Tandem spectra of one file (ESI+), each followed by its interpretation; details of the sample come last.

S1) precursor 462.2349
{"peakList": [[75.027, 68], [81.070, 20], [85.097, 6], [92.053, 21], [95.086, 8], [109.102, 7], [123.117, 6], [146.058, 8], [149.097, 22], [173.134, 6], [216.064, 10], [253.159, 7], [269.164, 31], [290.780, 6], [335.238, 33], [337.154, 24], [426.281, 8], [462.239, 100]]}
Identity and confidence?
Low-mass fragments fit 123.117 C9H15+, 95.086 C7H11+, 81.070 C6H9+. No formula scored well. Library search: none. Eluted at 5.1 min.

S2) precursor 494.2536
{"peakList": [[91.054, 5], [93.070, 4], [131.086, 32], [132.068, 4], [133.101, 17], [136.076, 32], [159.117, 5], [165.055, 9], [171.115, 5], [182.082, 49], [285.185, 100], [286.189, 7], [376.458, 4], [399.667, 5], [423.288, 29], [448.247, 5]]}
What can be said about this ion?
Ion C29H36NO6+, likely [M+H]+ of C29H35NO6; structure open. Confidence 0.75. Eluted at 4.9 min.
Fragment ions: 91.054 C7H7+; 93.070 C7H9+; 131.086 C10H11+; 133.101 C10H13+; 136.076 C8H10NO+; 159.117 C12H15+; 165.055 C9H9O3+; 182.082 C9H12NO3+; 285.185 C19H25O2+

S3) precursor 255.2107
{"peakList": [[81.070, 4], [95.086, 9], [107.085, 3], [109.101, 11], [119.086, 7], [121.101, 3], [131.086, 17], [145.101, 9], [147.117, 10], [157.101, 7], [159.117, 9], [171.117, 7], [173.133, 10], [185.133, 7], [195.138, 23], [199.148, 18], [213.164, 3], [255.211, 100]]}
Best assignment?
The ion is C19H27+. Confidence 1.00. Eluted at 4.9 min.
Fragment ions: 81.070 C6H9+; 95.086 C7H11+; 107.085 C8H11+; 109.101 C8H13+; 119.086 C9H11+; 121.101 C9H13+; 131.086 C10H11+; 145.101 C11H13+; 147.117 C11H15+; 157.101 C12H13+; 159.117 C12H15+; 171.117 C13H15+; 173.133 C13H17+; 185.133 C14H17+; 199.148 C15H19+; 213.164 C16H21+; 255.211 C19H27+ precursor

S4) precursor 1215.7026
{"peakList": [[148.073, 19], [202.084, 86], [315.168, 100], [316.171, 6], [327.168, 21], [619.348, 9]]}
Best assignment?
Tentative composition C66H96N8NaO12+. Confidence 0.88. Eluted at 5.2 min.
Fragment ions: 148.073 C7H11NNaO+
Structure candidates for C33H48N4O6 [2M+Na]+, most likely first: 0.30 Stercobilinogen, CCC1C(=O)NC(Cc2[nH]c(Cc3[nH]c(CC4NC(=O)C(C)C4CC)c(C)c3CCC(=O)O)c(CCC(=O)O)c2C)C1C; 0.70 other

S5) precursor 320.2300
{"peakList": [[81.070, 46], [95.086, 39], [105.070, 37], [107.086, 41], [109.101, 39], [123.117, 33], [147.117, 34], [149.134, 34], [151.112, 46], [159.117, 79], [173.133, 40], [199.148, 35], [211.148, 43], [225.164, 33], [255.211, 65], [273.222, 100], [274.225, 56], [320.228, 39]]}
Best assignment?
Ion C20H31O3+, likely [M+H]+ of C20H30O3; structure open. The selected precursor is its M+1 isotope peak. Confidence 0.79. Eluted at 5.1 min.

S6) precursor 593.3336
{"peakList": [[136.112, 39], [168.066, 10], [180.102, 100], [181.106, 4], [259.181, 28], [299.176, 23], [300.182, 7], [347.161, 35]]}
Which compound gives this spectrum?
[M+H]+ of C33H44N4O6; best candidate, uncertain: Urobilinogen, CCC1=C(C)C(Cc2[nH]c(Cc3[nH]c(CC4NC(=O)C(C)=C4CC)c(C)c3CCC(=O)O)c(CCC(=O)O)c2C)NC1=O. Confidence 0.61. Eluted at 5.0 min.
Fragment ions: 136.112 C9H14N+; 168.066 C8H10NO3+; 180.102 C10H14NO2+; 259.181 C16H23N2O+; 299.176 C18H23N2O2+; 347.161 C18H23N2O5+
Structure candidates for C33H44N4O6 [M+H]+, most likely first: 0.61 Urobilinogen, CCC1=C(C)C(Cc2[nH]c(Cc3[nH]c(CC4NC(=O)C(C)=C4CC)c(C)c3CCC(=O)O)c(CCC(=O)O)c2C)NC1=O; 0.08 CCC1=C(C)C(Cc2[nH]c(Cc3[nH]c(CC4NC(=O)C(CC)=C4C)c(C)c3CCC(=O)O)c(CCC(=O)O)c2C)NC1=O; 0.31 other

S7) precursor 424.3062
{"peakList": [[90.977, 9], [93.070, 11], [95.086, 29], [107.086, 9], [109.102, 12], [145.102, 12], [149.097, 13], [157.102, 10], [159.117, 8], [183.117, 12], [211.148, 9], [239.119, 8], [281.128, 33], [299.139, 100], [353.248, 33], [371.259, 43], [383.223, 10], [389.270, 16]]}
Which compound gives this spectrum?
The ion is C24H42NO5+. Confidence 0.99. Eluted at 4.9 min.
Fragment ions: 93.070 C7H9+; 95.086 C7H11+; 107.086 C8H11+; 109.102 C8H13+; 145.102 C11H13+; 149.097 C10H13O+; 157.102 C12H13+; 159.117 C12H15+; 183.117 C14H15+; 211.148 C16H19+; 353.248 C24H33O2+; 371.259 C24H35O3+; 389.270 C24H37O4+

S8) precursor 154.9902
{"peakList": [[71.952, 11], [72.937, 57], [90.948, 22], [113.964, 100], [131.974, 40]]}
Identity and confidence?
Likely inorganic or metal-containing ion. Confidence 0.80. Eluted at 4.9 min.

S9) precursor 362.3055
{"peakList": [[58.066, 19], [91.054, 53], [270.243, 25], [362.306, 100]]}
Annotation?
[M]+ of C23H40NO2; probably C[N+](C)(CCCCCCCCCCCCCC(=O)O)Cc1ccccc1 or a near isomer. Confidence 0.77. Eluted at 5.0 min.
Fragment ions: 58.066 C3H8N+; 91.054 C7H7+; 270.243 C16H32NO2+; 362.306 C23H40NO2+ precursor
Structure candidates for C23H40NO2 [M]+, most likely first: 0.77 C[N+](C)(CCCCCCCCCCCCCC(=O)O)Cc1ccccc1; 0.23 other

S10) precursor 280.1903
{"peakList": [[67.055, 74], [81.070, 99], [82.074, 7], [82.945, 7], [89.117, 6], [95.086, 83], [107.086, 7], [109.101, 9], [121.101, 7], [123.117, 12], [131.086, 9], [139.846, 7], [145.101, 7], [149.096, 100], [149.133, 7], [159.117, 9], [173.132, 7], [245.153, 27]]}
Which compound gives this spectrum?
Ion C16H26NO3+, likely [M+NH4]+ of C16H22O3; structure open. Confidence 0.71. Eluted at 5.0 min.
Fragment ions: 67.055 C5H7+; 81.070 C6H9+; 95.086 C7H11+; 107.086 C8H11+; 109.101 C8H13+; 121.101 C9H13+; 123.117 C9H15+; 131.086 C10H11+; 145.101 C11H13+; 149.096 C10H13O+; 149.133 C11H17+; 159.117 C12H15+; 173.132 C13H17+; 245.153 C16H21O2+

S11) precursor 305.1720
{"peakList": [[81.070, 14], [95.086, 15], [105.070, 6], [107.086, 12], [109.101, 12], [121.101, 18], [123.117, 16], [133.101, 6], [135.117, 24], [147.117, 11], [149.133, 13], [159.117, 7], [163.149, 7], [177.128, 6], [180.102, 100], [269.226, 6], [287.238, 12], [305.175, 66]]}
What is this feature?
Tentative composition C18H25O4+. Confidence 0.74. Eluted at 5.0 min.
Fragment ions: 81.070 C6H9+; 95.086 C7H11+; 105.070 C8H9+; 107.086 C8H11+; 109.101 C8H13+; 121.101 C9H13+; 123.117 C9H15+; 133.101 C10H13+; 135.117 C10H15+; 147.117 C11H15+; 149.133 C11H17+; 159.117 C12H15+; 163.149 C12H19+; 177.128 C12H17O+; 305.175 C18H25O4+ precursor

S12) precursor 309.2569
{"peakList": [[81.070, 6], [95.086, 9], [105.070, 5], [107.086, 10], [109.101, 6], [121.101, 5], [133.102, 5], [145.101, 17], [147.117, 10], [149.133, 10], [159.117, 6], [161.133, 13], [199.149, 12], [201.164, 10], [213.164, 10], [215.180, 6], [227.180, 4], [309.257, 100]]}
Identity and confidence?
Tentative composition C23H33+. This scan alone may not settle the call. Confidence 0.80. Eluted at 5.2 min.
Fragment ions: 81.070 C6H9+; 95.086 C7H11+; 105.070 C8H9+; 107.086 C8H11+; 109.101 C8H13+; 121.101 C9H13+; 133.102 C10H13+; 145.101 C11H13+; 147.117 C11H15+; 149.133 C11H17+; 159.117 C12H15+; 161.133 C12H17+; 199.149 C15H19+; 201.164 C15H21+; 213.164 C16H21+; 215.180 C16H23+; 227.180 C17H23+; 309.257 C23H33+ precursor

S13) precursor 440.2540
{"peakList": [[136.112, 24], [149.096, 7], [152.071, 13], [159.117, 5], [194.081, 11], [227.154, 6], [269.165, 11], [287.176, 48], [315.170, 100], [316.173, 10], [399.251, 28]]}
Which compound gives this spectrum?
Tentative composition C25H34N3O4+. This spectrum alone may not be enough to confirm it. Confidence 0.65. Eluted at 5.1 min.
Fragment ions: 136.112 C9H14N+; 149.096 C10H13O+; 152.071 C8H10NO2+; 159.117 C12H15+; 194.081 C10H12NO3+; 227.154 C15H19N2+; 269.165 C17H21N2O+; 287.176 C17H23N2O2+; 315.170 C18H23N2O3+; 399.251 C23H33N3O3+•

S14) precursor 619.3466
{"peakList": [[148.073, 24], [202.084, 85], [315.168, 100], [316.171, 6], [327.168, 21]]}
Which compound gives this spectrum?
Likely Stercobilinogen, CCC1C(=O)NC(Cc2[nH]c(Cc3[nH]c(CC4NC(=O)C(C)C4CC)c(C)c3CCC(=O)O)c(CCC(=O)O)c2C)C1C (C33H48N4O6, [M+Na]+). Confidence 0.77. Eluted at 5.1 min.
Fragment ions: 148.073 C7H11NNaO+; 202.084 C10H13NNaO2+
Structure candidates for C33H48N4O6 [M+Na]+, most likely first: 0.77 Stercobilinogen, CCC1C(=O)NC(Cc2[nH]c(Cc3[nH]c(CC4NC(=O)C(C)C4CC)c(C)c3CCC(=O)O)c(CCC(=O)O)c2C)C1C; 0.23 other

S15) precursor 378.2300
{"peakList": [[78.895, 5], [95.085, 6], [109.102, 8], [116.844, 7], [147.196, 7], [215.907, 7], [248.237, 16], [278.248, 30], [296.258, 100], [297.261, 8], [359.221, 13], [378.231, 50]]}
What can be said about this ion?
Candidate ion formulas, none certain: C18H36NO5S+, score 0.63. Top candidate: [M+H]+ of C18H35NO5S. Under C18H36NO5S+: peaks explained: 296.258 C18H34NO2+, 278.248 C18H32NO+, 248.237 C17H30N+, 109.102 C8H13+, 95.085 C7H11+. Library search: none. Eluted at 5.0 min.

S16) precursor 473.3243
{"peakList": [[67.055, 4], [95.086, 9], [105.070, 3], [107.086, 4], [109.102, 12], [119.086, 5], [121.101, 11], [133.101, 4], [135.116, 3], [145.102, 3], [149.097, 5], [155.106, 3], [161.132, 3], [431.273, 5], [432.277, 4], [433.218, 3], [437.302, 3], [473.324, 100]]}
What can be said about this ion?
Ion C29H45O5+, likely [M+H]+ of C29H44O5; structure open. This scan alone may not settle the call. Confidence 0.81. Eluted at 4.9 min.
Fragment ions: 67.055 C5H7+; 95.086 C7H11+; 105.070 C8H9+; 107.086 C8H11+; 109.102 C8H13+; 119.086 C9H11+; 121.101 C9H13+; 133.101 C10H13+; 135.116 C10H15+; 145.102 C11H13+; 149.097 C10H13O+; 155.106 C9H15O2+; 161.132 C12H17+; 473.324 C29H45O5+ precursor

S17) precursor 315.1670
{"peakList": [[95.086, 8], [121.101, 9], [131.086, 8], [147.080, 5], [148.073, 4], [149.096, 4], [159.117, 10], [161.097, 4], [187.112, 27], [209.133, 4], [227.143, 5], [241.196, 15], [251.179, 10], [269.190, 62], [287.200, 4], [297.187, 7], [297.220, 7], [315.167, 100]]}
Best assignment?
Low-mass fragments fit 159.117 C12H15+, 149.096 C10H13O+, 131.086 C10H11+, 121.101 C9H13+, 95.086 C7H11+. No formula scored well. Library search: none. Eluted at 5.2 min.

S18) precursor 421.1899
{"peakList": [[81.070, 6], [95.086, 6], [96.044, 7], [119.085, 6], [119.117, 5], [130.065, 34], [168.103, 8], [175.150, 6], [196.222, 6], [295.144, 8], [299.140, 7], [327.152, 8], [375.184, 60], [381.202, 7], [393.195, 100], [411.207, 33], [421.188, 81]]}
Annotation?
Losses from the precursor: CO to 393.195, CH2O2 to 375.184. Low-mass fragments fit 130.065 C9H8N+, 119.085 C9H11+, 96.044 C5H6NO+, 95.086 C7H11+, 81.070 C6H9+. Candidate ion formulas, none certain: C21H30N2O5P+, score 0.09. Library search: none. Eluted at 4.9 min.

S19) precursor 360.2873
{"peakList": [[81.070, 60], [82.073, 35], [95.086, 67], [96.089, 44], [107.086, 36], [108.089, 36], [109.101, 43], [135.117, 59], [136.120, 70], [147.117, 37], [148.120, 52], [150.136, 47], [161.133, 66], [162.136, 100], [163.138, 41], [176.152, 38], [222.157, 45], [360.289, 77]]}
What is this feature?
Low-mass fragments fit 147.117 C11H15+, 135.117 C10H15+, 109.101 C8H13+, 107.086 C8H11+, 95.086 C7H11+, 81.070 C6H9+. No formula scored well. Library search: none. Eluted at 5.1 min.

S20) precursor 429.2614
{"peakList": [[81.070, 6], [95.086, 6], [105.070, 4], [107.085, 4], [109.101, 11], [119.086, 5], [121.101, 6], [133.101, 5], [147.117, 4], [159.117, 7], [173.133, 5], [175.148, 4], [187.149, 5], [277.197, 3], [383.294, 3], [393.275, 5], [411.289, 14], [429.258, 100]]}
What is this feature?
Low-mass fragments fit 173.133 C13H17+, 159.117 C12H15+, 147.117 C11H15+, 133.101 C10H13+, 121.101 C9H13+, 119.086 C9H11+, 109.101 C8H13+, 107.085 C8H11+, 105.070 C8H9+, 95.086 C7H11+, 81.070 C6H9+. No formula scored well. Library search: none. Eluted at 5.0 min.

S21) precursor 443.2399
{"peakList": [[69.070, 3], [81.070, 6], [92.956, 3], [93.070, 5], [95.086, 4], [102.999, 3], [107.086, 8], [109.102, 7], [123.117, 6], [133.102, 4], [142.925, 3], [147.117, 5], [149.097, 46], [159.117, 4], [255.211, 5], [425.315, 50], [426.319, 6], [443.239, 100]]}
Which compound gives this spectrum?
Tentative composition C24H36NaO6+. This scan alone may not settle the call. Confidence 0.73. Eluted at 5.1 min.
Fragment ions: 69.070 C5H9+; 81.070 C6H9+; 93.070 C7H9+; 95.086 C7H11+; 107.086 C8H11+; 109.102 C8H13+; 123.117 C9H15+; 133.102 C10H13+; 147.117 C11H15+; 149.097 C10H13O+; 159.117 C12H15+; 255.211 C19H27+; 443.239 C24H36NaO6+ precursor

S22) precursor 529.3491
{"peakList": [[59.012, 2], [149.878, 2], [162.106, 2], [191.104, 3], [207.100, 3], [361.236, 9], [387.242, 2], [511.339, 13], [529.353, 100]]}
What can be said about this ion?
Tentative composition C30H50NaO6+. Confidence 0.72. Eluted at 5.2 min.
Fragment ions: 59.012 C2H3O2+; 191.104 C10H16NaO2+; 207.100 C10H16NaO3+; 361.236 C20H34NaO4+; 511.339 C30H48NaO5+; 529.353 C30H50NaO6+ precursor

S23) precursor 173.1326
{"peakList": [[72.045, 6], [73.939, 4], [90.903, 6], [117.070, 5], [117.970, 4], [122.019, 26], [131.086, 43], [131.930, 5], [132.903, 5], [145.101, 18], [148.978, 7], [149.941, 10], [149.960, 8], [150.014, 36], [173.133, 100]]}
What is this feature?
The ion is C13H17+. May be an in-source fragment. Eluted at 5.0 min.

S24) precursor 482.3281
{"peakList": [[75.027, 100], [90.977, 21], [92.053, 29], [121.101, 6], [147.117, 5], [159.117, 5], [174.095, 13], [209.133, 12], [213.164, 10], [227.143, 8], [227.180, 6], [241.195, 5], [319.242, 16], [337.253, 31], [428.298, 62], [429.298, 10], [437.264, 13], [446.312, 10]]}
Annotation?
[M+H]+ of C27H47NO4S; best candidate, uncertain: CSCCNC(=O)CCC(C)C1CCC2C3C(O)CC4CC(O)CCC4(C)C3CC(O)C12C. Confidence 0.51. Eluted at 5.1 min.
Fragment ions: 75.027 C3H7S+; 92.053 C3H10NS+; 121.101 C9H13+; 147.117 C11H15+; 159.117 C12H15+; 174.095 C8H16NOS+; 209.133 C16H17+; 213.164 C16H21+; 227.143 C16H19O+; 227.180 C17H23+; 241.195 C18H25+; 319.242 C24H31+; 337.253 C24H33O+; 428.298 C27H42NOS+
Structure candidates for C27H47NO4S [M+H]+, most likely first: 0.51 CSCCNC(=O)CCC(C)C1CCC2C3C(O)CC4CC(O)CCC4(C)C3CC(O)C12C; 0.23 CSCCNC(=O)CCC(C)C1CCC2C3C(O)C(O)C4CC(O)CCC4(C)C3CCC12C; 0.26 other

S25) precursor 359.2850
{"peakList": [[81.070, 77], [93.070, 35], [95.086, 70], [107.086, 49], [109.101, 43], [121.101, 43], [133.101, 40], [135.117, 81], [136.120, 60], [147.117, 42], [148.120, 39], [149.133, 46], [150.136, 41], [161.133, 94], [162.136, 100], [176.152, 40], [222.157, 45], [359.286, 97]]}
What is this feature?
Low-mass fragments fit 149.133 C11H17+, 147.117 C11H15+, 135.117 C10H15+, 133.101 C10H13+, 121.101 C9H13+, 109.101 C8H13+, 107.086 C8H11+, 95.086 C7H11+, 93.070 C7H9+, 81.070 C6H9+. No formula scored well. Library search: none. Eluted at 5.1 min.

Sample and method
Species: Rattus norvegicus
MS platform: Q Exactive
Preparation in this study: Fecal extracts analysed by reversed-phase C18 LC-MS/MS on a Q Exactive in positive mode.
Treatment: control diet
Material: feces
Setting: normal light-dark cycle
Dataset: ONR Primary - Rat - fecal
